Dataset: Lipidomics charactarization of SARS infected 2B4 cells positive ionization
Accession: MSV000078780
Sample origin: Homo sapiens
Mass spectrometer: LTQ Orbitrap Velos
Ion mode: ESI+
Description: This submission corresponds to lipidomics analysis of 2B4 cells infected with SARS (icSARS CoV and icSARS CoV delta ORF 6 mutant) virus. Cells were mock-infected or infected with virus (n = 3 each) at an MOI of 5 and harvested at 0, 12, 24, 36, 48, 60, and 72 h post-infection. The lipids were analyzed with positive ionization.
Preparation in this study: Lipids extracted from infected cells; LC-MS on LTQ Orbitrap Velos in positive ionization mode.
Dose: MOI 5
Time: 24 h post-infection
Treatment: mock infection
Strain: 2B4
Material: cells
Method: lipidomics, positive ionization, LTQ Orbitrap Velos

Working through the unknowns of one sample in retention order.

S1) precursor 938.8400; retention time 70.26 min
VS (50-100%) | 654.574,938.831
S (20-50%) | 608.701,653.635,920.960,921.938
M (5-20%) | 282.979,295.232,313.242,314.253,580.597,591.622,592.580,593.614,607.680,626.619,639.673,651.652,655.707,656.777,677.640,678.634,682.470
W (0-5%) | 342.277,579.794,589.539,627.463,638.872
Tentative composition C61H110NO5+. What was isolated is the M+2 isotope of that ion.

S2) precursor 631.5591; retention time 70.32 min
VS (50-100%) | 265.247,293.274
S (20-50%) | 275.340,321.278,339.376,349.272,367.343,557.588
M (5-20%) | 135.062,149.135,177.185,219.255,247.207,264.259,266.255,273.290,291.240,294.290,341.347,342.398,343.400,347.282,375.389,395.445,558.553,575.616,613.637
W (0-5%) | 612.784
Ion formula C41H75O4+; adduct and structure open. A better scan would help confirm this.

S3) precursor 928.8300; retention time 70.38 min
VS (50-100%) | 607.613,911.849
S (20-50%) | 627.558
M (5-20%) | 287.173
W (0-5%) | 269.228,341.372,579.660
Tentative composition C59H110NO6+. A better scan would help confirm this.

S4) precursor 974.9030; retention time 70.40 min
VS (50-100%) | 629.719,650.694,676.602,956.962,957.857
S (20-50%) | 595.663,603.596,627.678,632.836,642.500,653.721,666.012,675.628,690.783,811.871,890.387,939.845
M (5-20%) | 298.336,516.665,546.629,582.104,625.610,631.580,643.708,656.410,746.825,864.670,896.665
Tentative composition C62H120NO6+.

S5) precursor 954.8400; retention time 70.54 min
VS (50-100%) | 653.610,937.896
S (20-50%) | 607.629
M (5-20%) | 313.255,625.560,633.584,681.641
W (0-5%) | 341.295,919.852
Ion formula C61H112NO6+; adduct and structure open. A better scan would help confirm this.

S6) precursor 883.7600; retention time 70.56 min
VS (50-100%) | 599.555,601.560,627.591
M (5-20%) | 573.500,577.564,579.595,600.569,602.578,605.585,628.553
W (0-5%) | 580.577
Ion formula C55H104NaO6+; adduct and structure open. A better scan would help confirm this.

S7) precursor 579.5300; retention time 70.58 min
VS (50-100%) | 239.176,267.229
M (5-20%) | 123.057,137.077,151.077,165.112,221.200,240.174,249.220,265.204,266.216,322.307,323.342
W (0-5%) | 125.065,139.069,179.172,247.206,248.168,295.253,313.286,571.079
Ion formula C37H71O4+; adduct and structure open. A better scan would help confirm this.

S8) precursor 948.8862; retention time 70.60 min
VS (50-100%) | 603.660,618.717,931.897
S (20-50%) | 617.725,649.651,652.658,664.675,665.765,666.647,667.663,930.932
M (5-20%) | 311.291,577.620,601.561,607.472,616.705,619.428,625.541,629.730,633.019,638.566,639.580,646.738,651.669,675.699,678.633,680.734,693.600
Tentative composition C60H118NO6+.
